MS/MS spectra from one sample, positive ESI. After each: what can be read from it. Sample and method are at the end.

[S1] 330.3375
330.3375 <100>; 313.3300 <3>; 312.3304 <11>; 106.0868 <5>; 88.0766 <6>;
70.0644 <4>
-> Ion C20H44NO2+, likely [M+H]+ of C20H43NO2; structure open. Estimated probability 0.70. RT = 7.2 min.
Peaks: 70.0644 C4H8N+; 88.0766 C4H10NO+; 106.0868 C4H12NO2+; 330.3375 precursor
Chance of each structure for C20H43NO2 [M+H]+: 2-[hexadecyl(2-hydroxyethyl)amino]ethanol, CCCCCCCCCCCCCCCCN(CCO)CCO: 27%; none of these: 73%

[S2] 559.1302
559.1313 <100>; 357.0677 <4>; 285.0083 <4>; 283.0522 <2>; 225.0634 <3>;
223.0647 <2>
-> Likely siloxane background ion. This scan alone may not settle the call. Estimated probability 0.93. RT = 9.0 min

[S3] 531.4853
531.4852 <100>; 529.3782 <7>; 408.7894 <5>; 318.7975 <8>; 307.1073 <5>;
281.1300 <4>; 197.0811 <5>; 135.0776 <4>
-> Composition C32H64N2NaO2+; not identified further. This ion alone may not settle the call. RT = 11.2 min

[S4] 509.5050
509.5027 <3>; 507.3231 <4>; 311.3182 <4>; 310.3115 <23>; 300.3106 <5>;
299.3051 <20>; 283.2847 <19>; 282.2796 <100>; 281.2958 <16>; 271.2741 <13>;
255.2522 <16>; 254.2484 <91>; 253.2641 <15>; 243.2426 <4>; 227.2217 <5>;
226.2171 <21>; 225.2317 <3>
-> [M+H]+ of C32H64N2O2; a weak lead is N-[2-(tetradecanoylamino)ethyl]hexadecanamide, CCCCCCCCCCCCCCCC(=O)NCCNC(=O)CCCCCCCCCCCCC or something close to it. Likely class: Fatty Acyls. Estimated probability 0.50. RT = 11.2 min.
Peaks: 226.2171 C14H28NO+; 253.2641 C16H33N2+; 254.2484 C16H32NO+; 271.2741 C16H35N2O+; 281.2958 C18H37N2+; 282.2796 C18H36NO+; 299.3051 C18H39N2O+; 310.3115 C20H40NO+; 509.5027 precursor
Chance of each structure for C32H64N2O2 [M+H]+: N-[2-(tetradecanoylamino)ethyl]hexadecanamide, CCCCCCCCCCCCCCCC(=O)NCCNC(=O)CCCCCCCCCCCCC: 50%; none of these: 50%

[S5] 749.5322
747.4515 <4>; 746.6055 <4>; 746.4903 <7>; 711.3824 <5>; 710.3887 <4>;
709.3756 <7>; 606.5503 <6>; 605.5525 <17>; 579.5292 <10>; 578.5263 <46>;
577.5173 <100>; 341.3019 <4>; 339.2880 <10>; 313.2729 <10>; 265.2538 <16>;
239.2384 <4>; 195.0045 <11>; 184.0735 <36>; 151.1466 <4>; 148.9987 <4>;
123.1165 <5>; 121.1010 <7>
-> Fragments with one fitting formula: 123.1165 C9H15+, 121.1010 C9H13+. RT = 10.4 min

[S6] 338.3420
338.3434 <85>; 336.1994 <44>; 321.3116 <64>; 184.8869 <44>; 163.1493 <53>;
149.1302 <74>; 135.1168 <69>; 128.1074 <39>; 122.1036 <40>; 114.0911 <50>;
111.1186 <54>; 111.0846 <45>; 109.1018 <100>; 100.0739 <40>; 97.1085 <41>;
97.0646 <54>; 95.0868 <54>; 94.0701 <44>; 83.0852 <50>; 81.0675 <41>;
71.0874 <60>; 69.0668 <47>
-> A weak lead: FA 22:1 amide, C22H43NO, [M+H]+. RT = 10.3 min

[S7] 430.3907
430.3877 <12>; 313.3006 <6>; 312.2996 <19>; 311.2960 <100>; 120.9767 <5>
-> Composition C25H52NO4+; not identified further. RT = 8.1 min

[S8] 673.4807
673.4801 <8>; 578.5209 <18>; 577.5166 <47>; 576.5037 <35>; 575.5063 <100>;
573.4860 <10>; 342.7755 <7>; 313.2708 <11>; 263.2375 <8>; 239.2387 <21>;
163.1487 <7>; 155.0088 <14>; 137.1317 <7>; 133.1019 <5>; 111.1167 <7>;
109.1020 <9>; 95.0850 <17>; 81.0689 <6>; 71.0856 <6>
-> Composition C37H70O8P+; not identified further. RT = 10.1 min

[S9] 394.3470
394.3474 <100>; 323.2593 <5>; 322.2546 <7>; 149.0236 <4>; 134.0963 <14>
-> Tentatively DODPA, CC(C)(C)CC(C)(C)c1ccc(Nc2ccc(C(C)(C)CC(C)(C)C)cc2)cc1 (C28H43N, [M+H]+). RT = 10.5 min

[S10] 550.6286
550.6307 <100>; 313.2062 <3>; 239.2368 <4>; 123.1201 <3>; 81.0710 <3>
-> Ion formula probably C38H80N+. RT = 8.9 min

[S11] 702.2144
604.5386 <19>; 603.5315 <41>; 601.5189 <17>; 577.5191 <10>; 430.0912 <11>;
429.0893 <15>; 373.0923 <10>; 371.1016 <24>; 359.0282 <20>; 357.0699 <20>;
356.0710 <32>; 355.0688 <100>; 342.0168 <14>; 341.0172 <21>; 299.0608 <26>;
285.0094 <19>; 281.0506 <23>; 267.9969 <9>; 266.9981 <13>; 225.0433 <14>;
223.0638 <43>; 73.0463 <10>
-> No confident match or formula. RT = 10.1 min

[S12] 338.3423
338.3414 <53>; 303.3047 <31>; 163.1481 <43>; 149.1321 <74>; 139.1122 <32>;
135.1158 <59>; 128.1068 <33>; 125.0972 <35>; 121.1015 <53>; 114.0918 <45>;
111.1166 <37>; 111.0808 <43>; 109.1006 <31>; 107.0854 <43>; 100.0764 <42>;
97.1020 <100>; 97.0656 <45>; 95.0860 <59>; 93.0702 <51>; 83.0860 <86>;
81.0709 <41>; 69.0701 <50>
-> Ion C22H44NO+, likely [M+H]+ of C22H43NO; structure open. Estimated probability 0.96. RT = 9.8 min.
Peaks: 69.0701 C5H9+; 81.0709 C6H9+; 83.0860 C6H11+; 93.0702 C7H9+; 95.0860 C7H11+; 97.0656 C6H9O+; 97.1020 C7H13+; 100.0764 C5H10NO+; 107.0854 C8H11+; 109.1006 C8H13+; 111.0808 C7H11O+; 111.1166 C8H15+; 114.0918 C6H12NO+; 121.1015 C9H13+; 128.1068 C7H14NO+; 139.1122 C9H15O+; 149.1321 C11H17+; 163.1481 C12H19+; 303.3047 C22H39+; 338.3414 precursor

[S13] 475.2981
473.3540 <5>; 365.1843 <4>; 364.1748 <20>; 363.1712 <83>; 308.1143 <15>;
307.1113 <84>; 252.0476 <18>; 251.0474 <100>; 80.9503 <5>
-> Ion C28H44O4P+, likely [M+H]+ of C28H43O4P; structure open. Likely class: Organic phosphoric acids and derivatives. Estimated probability 0.90. RT = 8.4 min.
Peaks: 251.0474 C12H12O4P+; 363.1712 C20H28O4P+
Chance of each structure for C28H43O4P [M+H]+: bis(2,4-ditert-butylphenyl) hydrogen phosphate, CC(C)(C)c1ccc(OP(=O)(O)Oc2ccc(C(C)(C)C)cc2C(C)(C)C)c(C(C)(C)C)c1: 30%; bis(2,6-ditert-butylphenyl) hydrogen phosphate, CC(C)(C)c1cccc(C(C)(C)C)c1OP(=O)(O)Oc1c(C(C)(C)C)cccc1C(C)(C)C: 7%; CC(C)(C)CC(C)(C)c1ccc(OP(=O)(O)Oc2ccc(C(C)(C)CC(C)(C)C)cc2)cc1: 4%; bis(3,5-ditert-butylphenyl) hydrogen phosphate, CC(C)(C)c1cc(OP(=O)(O)Oc2cc(C(C)(C)C)cc(C(C)(C)C)c2)cc(C(C)(C)C)c1: 3%; none of these: 56%

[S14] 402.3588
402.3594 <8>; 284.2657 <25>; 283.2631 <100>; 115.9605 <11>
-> Ion formula probably C23H48NO4+. Estimated probability 0.88. RT = 7.5 min.
Peaks: 283.2631 C18H35O2+; 402.3594 precursor

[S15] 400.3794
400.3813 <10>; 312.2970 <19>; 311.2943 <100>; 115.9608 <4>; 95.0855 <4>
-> Ion formula probably C24H50NO3+. Estimated probability 0.90. RT = 8.4 min.
Peaks: 95.0855 C7H11+; 311.2943 C20H39O2+; 400.3813 precursor
Chance of each structure for C24H50NO3 [M]+: 2-hydroxyethyl-dimethyl-(2-octadecanoyloxyethyl)azanium, CCCCCCCCCCCCCCCCCC(=O)OCC[N+](C)(C)CCO: 42%; none of these: 58%

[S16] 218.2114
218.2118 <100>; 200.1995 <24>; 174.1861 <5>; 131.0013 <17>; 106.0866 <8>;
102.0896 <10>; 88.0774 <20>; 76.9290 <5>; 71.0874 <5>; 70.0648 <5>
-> Composition C12H28NO2+; not identified further. This scan alone may not settle the call. RT = 4.4 min

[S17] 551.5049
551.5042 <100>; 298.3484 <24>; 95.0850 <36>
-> Composition C35H67O4+; not identified further. This scan alone may not settle the call. Estimated probability 0.93. RT = 8.9 min.
Peaks: 95.0850 C7H11+; 551.5042 precursor

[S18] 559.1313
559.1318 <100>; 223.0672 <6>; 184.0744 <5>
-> Likely siloxane background ion. This scan alone may not settle the call. Estimated probability 0.93. RT = 9.0 min

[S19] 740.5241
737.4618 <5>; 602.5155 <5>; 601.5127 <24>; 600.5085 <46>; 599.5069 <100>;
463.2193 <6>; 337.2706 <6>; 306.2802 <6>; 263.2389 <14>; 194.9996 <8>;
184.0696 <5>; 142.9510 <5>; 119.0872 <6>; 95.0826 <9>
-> Composition C41H75NO8P+; not identified further. This scan alone may not settle the call. RT = 10.8 min

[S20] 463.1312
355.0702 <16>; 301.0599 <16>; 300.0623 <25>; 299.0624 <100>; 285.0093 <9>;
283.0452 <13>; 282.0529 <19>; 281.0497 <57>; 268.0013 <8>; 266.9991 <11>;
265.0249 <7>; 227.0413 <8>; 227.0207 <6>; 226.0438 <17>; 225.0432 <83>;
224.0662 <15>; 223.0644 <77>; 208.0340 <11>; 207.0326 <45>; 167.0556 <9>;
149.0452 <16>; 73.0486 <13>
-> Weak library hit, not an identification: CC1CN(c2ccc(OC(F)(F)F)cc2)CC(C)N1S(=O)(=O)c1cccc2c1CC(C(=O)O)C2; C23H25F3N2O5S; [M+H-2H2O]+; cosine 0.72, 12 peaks. RT = 8.4 min

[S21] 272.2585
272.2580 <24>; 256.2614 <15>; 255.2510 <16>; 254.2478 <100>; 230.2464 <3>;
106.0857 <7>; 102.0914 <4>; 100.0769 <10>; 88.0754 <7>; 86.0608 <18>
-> Ion C16H34NO2+, likely [M+H]+ of C16H33NO2; structure open. Estimated probability 0.78. RT = 6.0 min.
Peaks: 86.0608 C4H8NO+; 88.0754 C4H10NO+; 102.0914 C5H12NO+; 106.0857 C4H12NO2+; 254.2478 C16H32NO+; 272.2580 precursor
Chance of each structure for C16H33NO2 [M+H]+: CCCCCCCCCCCCN1CCOC(O)C1 (in silico): 11%; none of these: 89%

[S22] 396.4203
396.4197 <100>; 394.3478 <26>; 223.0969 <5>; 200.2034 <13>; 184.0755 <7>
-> Ion formula probably C26H54NO+. This scan alone may not settle the call. RT = 10.9 min

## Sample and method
MS platform: maXis
Sample metadata: blank or medium control
Extract: ethanol
Material: food
Method: C18 RP-UPLC, Bruker maXis Impact QTOF
Data set: ONR - Human Diet - QTOF
Keywords: food
